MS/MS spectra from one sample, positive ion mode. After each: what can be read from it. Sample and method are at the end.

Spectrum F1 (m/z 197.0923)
++++ [over 50%]: 72.0812 [C4H10N+]
+++ [20 to 50%]: 69.0703 [C5H9+],71.0495 [C4H7O+],72.0448 [C3H6NO+],107.0857 [C8H11+ (CH2N2O3 lost)],128.9509,156.1385,163.0868,170.1541
++ [5 to 20%]: 55.0548 [C4H7+],67.0546 [C5H7+],74.0967,81.0701 [C6H9+],83.0857 [C6H11+],85.0649 [C5H9O+],95.0856 [C7H11+],97.0648 [C6H9O+],97.1013 [C7H13+ (C2N2O3 lost)],123.0805 [C8H11O+ (CH2N2O2 lost)],125.0961 [C8H13O+ (CN2O2 lost)],127.0388 [C6H7O3+ (C3H6N2 lost)],131.9743,141.1388,153.0912,158.9615,170.0842,181.0974,183.1493
-> Ion formula probably C9H13N2O3+. Confidence 0.57. Retention 3.0 min.

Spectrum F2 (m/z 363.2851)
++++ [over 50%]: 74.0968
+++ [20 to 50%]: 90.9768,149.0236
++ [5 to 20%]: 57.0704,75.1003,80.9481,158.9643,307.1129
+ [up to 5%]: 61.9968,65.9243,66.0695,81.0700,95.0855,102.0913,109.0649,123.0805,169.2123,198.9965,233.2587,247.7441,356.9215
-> By mass alone: 74.0968 C4H12N+, 57.0704 C4H9+. Tentative formulas, best first: C18H39N2O5+ (50% of fragment height). Retention 2.7 min.

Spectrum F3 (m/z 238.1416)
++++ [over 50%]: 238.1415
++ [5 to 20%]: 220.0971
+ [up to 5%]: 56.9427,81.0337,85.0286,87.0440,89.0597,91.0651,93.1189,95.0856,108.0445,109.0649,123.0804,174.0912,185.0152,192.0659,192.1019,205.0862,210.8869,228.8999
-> Ion formula probably C11H21NNaO3+. This ion alone may not settle the call. Retention 2.9 min.

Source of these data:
Source: Homo sapiens
Mass spectrometer: Q Exactive
Sample: material: human milk
